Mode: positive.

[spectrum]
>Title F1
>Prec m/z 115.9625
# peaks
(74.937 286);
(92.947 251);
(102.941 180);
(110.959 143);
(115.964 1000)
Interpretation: Reads as inorganic or metal-containing ion. Estimated probability 0.80. Retention 6.9 min.

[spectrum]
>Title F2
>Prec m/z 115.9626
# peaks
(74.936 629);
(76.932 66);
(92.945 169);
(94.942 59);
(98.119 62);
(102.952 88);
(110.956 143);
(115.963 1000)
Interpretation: Reads as inorganic or metal-containing ion. This scan alone may not settle the call. Estimated probability 0.77. Retention 6.4 min.

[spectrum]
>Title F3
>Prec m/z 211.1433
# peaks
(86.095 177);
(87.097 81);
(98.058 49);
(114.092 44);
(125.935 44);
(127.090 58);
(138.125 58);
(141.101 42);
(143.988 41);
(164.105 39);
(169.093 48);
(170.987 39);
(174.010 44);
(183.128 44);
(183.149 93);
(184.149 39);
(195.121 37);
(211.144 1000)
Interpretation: Mass differences fit CO to 183.149. Tentative composition C11H19N2O2+. Retention 5.1 min.

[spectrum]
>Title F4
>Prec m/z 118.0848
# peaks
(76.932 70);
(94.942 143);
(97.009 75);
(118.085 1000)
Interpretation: Reads as inorganic or metal-containing ion. This scan alone may not settle the call. Estimated probability 0.78. Retention 5.3 min.

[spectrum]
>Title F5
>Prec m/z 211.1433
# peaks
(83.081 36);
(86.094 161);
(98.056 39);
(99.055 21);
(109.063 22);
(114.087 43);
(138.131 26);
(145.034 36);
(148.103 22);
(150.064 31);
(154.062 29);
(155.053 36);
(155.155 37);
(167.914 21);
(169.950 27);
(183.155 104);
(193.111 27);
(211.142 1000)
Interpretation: Tentative composition C11H19N2O2+. Retention 5.3 min.

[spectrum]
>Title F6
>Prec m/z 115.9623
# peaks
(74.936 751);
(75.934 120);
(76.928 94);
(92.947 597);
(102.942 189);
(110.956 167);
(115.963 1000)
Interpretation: Reads as inorganic or metal-containing ion. This scan alone may not settle the call. Estimated probability 0.75. Retention 6.9 min.

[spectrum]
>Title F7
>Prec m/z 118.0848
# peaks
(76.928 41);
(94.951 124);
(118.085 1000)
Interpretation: Reads as inorganic or metal-containing ion. This scan alone may not settle the call. Estimated probability 0.68. Retention 5.9 min.

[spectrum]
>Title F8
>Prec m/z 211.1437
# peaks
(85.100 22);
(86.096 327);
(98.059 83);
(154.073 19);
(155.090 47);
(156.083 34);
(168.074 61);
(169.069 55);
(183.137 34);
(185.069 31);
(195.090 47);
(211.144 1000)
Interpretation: Tentative composition C11H19N2O2+. Estimated probability 0.74. Retention 7.3 min.

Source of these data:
Organism: Micrococcus luteus
Mass spectrometer: maXis 4G
Material: culture supernatant
Medium: tryptic soy broth
Extract: solid-phase extraction, methanol eluate
Project: AMG Bloom Attack
